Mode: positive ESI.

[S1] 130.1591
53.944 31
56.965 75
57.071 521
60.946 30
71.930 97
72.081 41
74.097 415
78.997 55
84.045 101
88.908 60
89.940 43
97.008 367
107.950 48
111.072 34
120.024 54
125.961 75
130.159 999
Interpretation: Best ion formula, uncertain: C8H20N+. Eluted at 41 s.
Assigned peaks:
- m/z 130.159 precursor
- m/z 74.097 C4H12N+ (loss of C4H8)
- m/z 72.081 C4H10N+ (loss of C4H10)
- m/z 57.071 C4H9+ (loss of C4H11N)

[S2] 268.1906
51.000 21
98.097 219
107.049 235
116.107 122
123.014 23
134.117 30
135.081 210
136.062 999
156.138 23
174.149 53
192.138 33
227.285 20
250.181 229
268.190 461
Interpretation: C15H26NO3+; most likely C15H25NO3 as [M+H]+. No structure assigned. Class: Phenol ethers. Eluted at 41 s.
Possible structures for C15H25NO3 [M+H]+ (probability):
- CC(O)CN(CC(C)O)C(C)COc1ccccc1 (in silico): 0.23
- something else: 0.77
Assigned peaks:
- m/z 268.190 precursor
- m/z 250.181 C15H24NO2+ (loss of H2O)
- m/z 174.149 C9H20NO2+ (loss of C6H6O)
- m/z 135.081 C9H11O+ (loss of C6H15NO2)
- m/z 116.107 C6H14NO+ (loss of C9H12O2)
- m/z 107.049 C7H7O+ (loss of C8H19NO2)
- m/z 98.097 C6H12N+ (loss of C9H14O3)

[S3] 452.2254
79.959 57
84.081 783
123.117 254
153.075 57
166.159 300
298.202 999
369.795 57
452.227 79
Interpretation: [M+Na]+ of C21H35NO8; best candidate, uncertain: COC(=O)CCC(=O)OCCN1C(C)(C)CC(OC(=O)CCC(=O)OC)CC1(C)C. Eluted at 119 s.
Possible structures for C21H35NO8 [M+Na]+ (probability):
- COC(=O)CCC(=O)OCCN1C(C)(C)CC(OC(=O)CCC(=O)OC)CC1(C)C: 0.51
- something else: 0.49
Assigned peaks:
- m/z 452.227 precursor
- m/z 298.202 C16H28NO4+ (loss of C5H7NaO4)
- m/z 166.159 C11H20N+
- m/z 123.117 C9H15+
- m/z 84.081 C5H10N+

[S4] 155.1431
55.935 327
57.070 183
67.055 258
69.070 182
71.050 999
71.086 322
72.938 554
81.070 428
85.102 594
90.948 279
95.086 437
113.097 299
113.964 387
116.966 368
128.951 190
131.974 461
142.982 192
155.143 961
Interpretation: C10H19O+; most likely C10H18O as [M+H]+. No structure assigned. Eluted at 133 s.
Assigned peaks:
- m/z 155.143 precursor
- m/z 113.097 C7H13O+ (loss of C3H6)
- m/z 95.086 C7H11+ (loss of C3H8O)
- m/z 85.102 C6H13+ (loss of C4H6O)
- m/z 81.070 C6H9+ (loss of C4H10O)
- m/z 71.086 C5H11+ (loss of C5H8O)
- m/z 71.050 C4H7O+ (loss of C6H12)
- m/z 69.070 C5H9+ (loss of C5H10O)
- m/z 67.055 C5H7+ (loss of C5H12O)
- m/z 57.070 C4H9+ (loss of C6H10O)

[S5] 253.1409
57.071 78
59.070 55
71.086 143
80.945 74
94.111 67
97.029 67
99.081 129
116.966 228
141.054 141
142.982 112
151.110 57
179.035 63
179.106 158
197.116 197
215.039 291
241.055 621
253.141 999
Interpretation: Composition C12H22NaO4+; not identified further. Another ion of the same compound would help confirm this. Eluted at 153 s.

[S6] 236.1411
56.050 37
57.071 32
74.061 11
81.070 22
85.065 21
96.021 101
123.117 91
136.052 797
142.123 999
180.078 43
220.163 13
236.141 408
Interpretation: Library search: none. No formula scored well. By mass alone: 142.123 C8H16NO+, 123.117 C9H15+. Eluted at 178 s.

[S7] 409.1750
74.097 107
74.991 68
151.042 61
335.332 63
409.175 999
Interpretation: Best ion formula, uncertain: C21H26N2NaO5+. Another ion of the same compound would help confirm this. Eluted at 180 s.
Assigned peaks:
- m/z 409.175 precursor
- m/z 74.097 C4H12N+

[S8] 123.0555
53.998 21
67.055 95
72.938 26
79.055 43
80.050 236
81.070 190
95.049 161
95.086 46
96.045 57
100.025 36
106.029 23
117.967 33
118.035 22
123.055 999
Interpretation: C6H7N2O+; most likely C6H6N2O as [M+H]+. No structure assigned. Eluted at 196 s.

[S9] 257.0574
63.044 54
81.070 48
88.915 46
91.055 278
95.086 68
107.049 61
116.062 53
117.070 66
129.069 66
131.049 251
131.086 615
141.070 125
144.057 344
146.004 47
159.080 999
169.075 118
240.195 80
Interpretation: Best ion formula, uncertain: C11H14O5P+. Eluted at 205 s.
Assigned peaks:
- m/z 159.080 C11H11O+ (loss of H3PO4)
- m/z 144.057 C10H8O+•
- m/z 141.070 C11H9+ (loss of H5O5P)
- m/z 131.086 C10H11+ (loss of CH3O5P)
- m/z 131.049 C9H7O+ (loss of C2H7O4P)
- m/z 129.069 C10H9+ (loss of CH5O5P)
- m/z 117.070 C9H9+ (loss of C2H5O5P)
- m/z 107.049 C7H7O+ (loss of C4H7O4P)
- m/z 95.086 C7H11+ (loss of C4H3O5P)
- m/z 91.055 C7H7+ (loss of C4H7O5P)
- m/z 81.070 C6H9+ (loss of C5H5O5P)
- m/z 63.044 C2H7O2+ (loss of C9H7O3P)

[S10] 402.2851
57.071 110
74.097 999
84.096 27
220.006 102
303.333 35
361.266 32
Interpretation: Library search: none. Candidate ion formulas, none certain: C21H40NO6+ (46% of fragment height). By mass alone: 74.097 C4H12N+. Eluted at 220 s.

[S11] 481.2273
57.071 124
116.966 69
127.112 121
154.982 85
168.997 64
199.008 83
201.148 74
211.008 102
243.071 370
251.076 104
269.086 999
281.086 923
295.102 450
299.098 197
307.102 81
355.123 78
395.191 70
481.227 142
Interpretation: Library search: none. No formula scored well. By mass alone: 127.112 C8H15O+. Eluted at 223 s.

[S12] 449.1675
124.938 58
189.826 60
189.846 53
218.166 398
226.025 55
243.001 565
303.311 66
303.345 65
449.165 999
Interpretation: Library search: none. Candidate ion formulas, none certain: C21H29N4O3S2+ (57% of fragment height). Eluted at 252 s.

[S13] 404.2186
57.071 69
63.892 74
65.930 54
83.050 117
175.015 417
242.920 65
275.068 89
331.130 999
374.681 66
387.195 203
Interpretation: Likely metal adduct ion. Eluted at 286 s.

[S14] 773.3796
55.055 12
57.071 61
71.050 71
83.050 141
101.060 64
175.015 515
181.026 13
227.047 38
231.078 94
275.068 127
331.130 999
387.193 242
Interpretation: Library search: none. No formula scored well. By mass alone: 101.060 C5H9O2+, 83.050 C5H7O+, 71.050 C4H7O+. Eluted at 286 s.

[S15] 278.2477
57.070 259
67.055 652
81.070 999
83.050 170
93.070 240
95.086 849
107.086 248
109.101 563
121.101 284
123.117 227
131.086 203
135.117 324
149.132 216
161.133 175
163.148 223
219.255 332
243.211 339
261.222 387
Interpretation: Likely the lipid FA 18:3 amide (C18H31NO, [M+H]+). Eluted at 296 s.
Assigned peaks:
- m/z 261.222 C18H29O+ (loss of NH3)
- m/z 243.211 C18H27+ (loss of H2O + NH3)
- m/z 163.148 C12H19+ (loss of C6H13NO)
- m/z 161.133 C12H17+ (loss of C6H15NO)
- m/z 149.132 C11H17+ (loss of C7H15NO)
- m/z 135.117 C10H15+ (loss of C8H17NO)
- m/z 131.086 C10H11+ (loss of C8H21NO)
- m/z 123.117 C9H15+ (loss of C9H17NO)
- m/z 121.101 C9H13+ (loss of C9H19NO)
- m/z 109.101 C8H13+ (loss of C10H19NO)
- m/z 107.086 C8H11+ (loss of C10H21NO)
- m/z 95.086 C7H11+ (loss of C11H21NO)
- m/z 93.070 C7H9+ (loss of C11H23NO)
- m/z 83.050 C5H7O+ (loss of C13H25N)
- m/z 81.070 C6H9+ (loss of C12H23NO)
- m/z 67.055 C5H7+
- m/z 57.070 C4H9+

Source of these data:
Source: Escherichia coli
Mass spectrometer: Q Exactive HF
Run details: strain: BW25113; genotype: wild type; extract: ethyl acetate, resuspended in 50% methanol; material: cell extract; treatment: incubated with E. coli CutA
Study: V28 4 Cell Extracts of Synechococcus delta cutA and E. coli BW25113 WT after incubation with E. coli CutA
